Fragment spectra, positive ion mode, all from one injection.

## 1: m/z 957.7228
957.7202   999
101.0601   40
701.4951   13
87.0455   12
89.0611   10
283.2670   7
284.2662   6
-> Tentative composition C52H102NaO13+. Another ion of the same compound would help confirm this. Elutes at 7.6 min.

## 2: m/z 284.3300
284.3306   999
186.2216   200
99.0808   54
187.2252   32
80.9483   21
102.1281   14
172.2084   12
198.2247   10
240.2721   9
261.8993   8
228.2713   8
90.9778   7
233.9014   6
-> Small ions: 102.1281 C6H16N+. Formula candidates: C19H42N+, score 0.25. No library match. Elutes at 7.7 min.

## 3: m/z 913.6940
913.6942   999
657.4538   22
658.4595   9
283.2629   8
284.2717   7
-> Likely formula C50H98O12 ([M+Na]+, ion C50H98NaO12+). Another ion of the same compound would help confirm this. Estimated probability 0.77. Elutes at 7.6 min.
Peak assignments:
  283.2629 = C18H35O2+
  657.4538 = C34H66NaO10+
  913.6942 = C50H98NaO12+ precursor

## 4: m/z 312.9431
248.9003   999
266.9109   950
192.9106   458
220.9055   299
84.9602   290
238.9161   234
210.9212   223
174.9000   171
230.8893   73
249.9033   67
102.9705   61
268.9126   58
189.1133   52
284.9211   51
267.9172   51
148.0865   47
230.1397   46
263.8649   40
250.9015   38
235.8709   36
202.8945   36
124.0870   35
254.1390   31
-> Likely inorganic or metal-containing ion. Estimated probability 0.80. Elutes at 7.9 min.

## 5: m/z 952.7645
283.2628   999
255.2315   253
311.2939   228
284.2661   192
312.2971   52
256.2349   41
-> Likely formula C52H102O13 ([M+NH4]+, ion C52H106NO13+). Estimated probability 0.80. Elutes at 7.6 min.
Peak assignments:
  255.2315 = C16H31O2+
  283.2628 = C18H35O2+
  311.2939 = C20H39O2+
Ranked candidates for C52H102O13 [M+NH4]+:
  CCCCCCCCCCCCCCCC(=O)OCCOCCOCCOCCOCCOCCOCCOCCOCCOCCOC(=O)CCCCCCCCCCCCCCC (0.45)
  CCCCCCCCCCCCCCCCCC(=O)OCCOCCOCCOCCOCCOCCOCCOCCOCCOCCOC(=O)CCCCCCCCCCCCC (in silico) (0.06)
  other (0.49)

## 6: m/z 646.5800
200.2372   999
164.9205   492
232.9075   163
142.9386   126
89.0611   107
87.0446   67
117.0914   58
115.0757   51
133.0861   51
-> Likely inorganic or metal-containing ion. This scan alone may not settle the call. Estimated probability 0.52. Elutes at 7.7 min.

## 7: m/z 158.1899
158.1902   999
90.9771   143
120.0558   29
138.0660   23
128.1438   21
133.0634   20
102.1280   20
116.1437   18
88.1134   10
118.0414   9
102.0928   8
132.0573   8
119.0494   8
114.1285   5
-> Tentative composition C10H24N+. This scan alone may not settle the call. Elutes at 7.5 min.

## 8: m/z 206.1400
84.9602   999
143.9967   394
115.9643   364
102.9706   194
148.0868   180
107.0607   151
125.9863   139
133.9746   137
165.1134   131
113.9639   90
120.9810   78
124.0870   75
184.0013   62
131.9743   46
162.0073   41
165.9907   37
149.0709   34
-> The ion is C10H16N5+. Another ion of the same compound would help confirm this. Some main peaks are unassigned, so the spectrum may be mixed. Elutes at 7.9 min.

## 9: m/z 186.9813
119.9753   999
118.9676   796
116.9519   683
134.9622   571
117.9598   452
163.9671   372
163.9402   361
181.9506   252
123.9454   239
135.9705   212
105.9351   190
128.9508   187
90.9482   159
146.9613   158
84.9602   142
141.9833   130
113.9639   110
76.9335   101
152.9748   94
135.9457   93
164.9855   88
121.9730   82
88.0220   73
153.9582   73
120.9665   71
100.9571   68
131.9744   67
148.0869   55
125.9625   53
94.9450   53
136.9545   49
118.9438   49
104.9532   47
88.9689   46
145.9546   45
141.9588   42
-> Likely inorganic or metal-containing ion. Estimated probability 0.80. Elutes at 7.9 min.

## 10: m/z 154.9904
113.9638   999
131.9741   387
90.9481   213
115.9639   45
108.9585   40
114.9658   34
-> Likely inorganic or metal-containing ion. Estimated probability 0.80. Elutes at 7.8 min.

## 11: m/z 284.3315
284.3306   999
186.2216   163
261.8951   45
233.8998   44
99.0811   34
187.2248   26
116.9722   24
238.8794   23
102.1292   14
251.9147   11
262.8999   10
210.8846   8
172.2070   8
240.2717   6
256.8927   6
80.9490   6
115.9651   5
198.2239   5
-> Tentative composition C19H42N+. This scan alone may not settle the call. Elutes at 7.6 min.

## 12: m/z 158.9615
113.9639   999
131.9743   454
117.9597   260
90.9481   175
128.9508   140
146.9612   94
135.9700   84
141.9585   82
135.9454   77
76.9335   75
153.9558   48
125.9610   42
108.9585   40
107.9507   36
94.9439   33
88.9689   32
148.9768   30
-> Likely inorganic or metal-containing ion. Estimated probability 0.80. Elutes at 7.8 min.

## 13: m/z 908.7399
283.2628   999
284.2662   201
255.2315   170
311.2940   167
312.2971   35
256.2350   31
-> Likely formula C50H98O12 ([M+NH4]+, ion C50H102NO12+). Estimated probability 0.83. Elutes at 7.7 min.
Peak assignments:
  255.2315 = C16H31O2+
  283.2628 = C18H35O2+
  311.2940 = C20H39O2+
Ranked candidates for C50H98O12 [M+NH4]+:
  CCCCCCCCCCCCCCCC(=O)OCCOCCOCCOCCOCCOCCOCCOCCOCCOC(=O)CCCCCCCCCCCCCCC (0.38)
  other (0.62)

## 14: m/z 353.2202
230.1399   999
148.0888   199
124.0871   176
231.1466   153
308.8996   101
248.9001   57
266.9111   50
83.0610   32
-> Reads as magnesium adduct ion (MgC13H35N3O4S+). Estimated probability 0.71. Elutes at 7.9 min.

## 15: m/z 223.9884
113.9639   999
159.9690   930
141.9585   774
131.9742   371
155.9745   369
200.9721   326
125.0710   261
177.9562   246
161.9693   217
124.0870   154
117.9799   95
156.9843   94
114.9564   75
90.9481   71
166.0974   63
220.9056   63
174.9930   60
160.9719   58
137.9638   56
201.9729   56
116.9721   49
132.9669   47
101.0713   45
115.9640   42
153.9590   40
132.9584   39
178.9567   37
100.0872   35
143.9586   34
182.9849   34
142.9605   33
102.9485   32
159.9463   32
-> Likely inorganic or metal-containing ion. Estimated probability 0.80. Elutes at 7.8 min.

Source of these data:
Source: Homo sapiens
Acquired on: Q Exactive
Study design: Skin swabs from the left hip of two human corpses were collected at multiple time points during a forensic decomposition study. The design follows days since placement and the transition before and after body rupture.
Preparation in this study: Dry skin swabs extracted and analysed by LC-MS on a Q Exactive; injection and extraction blanks included.
Sample: material: skin swab, left hip (dry swab); clinical group: pre rupture; time: 2 days since placement
Project: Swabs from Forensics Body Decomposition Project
